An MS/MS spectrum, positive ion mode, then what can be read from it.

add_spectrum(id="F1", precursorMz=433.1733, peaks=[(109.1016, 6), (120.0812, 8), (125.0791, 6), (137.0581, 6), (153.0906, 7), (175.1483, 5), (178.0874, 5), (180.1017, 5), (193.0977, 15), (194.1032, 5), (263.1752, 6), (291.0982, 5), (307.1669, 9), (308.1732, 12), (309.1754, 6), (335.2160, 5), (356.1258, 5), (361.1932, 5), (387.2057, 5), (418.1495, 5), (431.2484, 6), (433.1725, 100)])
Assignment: C23H26N2NaO5+; most likely C23H26N2O5 as [M+Na]+. No structure assigned. A better scan would help confirm this. Estimated probability 0.71. RT = 3.9 min.
Peaks: m/z 109.1016 C8H13+ | m/z 120.0812 C8H10N+ | m/z 137.0581 C6H10NaO2+ | m/z 153.0906 C9H13O2+ | m/z 175.1483 C13H19+ | m/z 180.1017 C10H14NO2+ | m/z 193.0977 C10H13N2O2+ | m/z 263.1752 C15H23N2O2+ | m/z 307.1669 C19H24NaO2+ | m/z 356.1258 C21H19NNaO3+ loss of C2H7NO2 | m/z 418.1495 C22H23N2NaO5+• | m/z 433.1725 C23H26N2NaO5+ (precursor)
Possible structures for C23H26N2O5 [M+Na]+ (probability): 20% COc1cc(C=CC(=O)NCCCCNC(=O)C=Cc2ccc(O)cc2)ccc1O | 11% Coumaroyl feruloylputrescine, COc1cc(C=CC(=O)N(CCCCN)C(=O)C=Cc2ccc(O)cc2)ccc1O | 4% COc1ccc(C=CC(=O)NCCCCNC(=O)C=Cc2ccc(O)cc2)cc1O (in silico) | 65% other

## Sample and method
Organism or sample type: Mus musculus
MS platform: maXis
Time: day after treatment: d16
Method: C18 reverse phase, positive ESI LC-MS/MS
Material: feces
Treatment: 2FL in drinking water
Treatment stage: Post-treatment
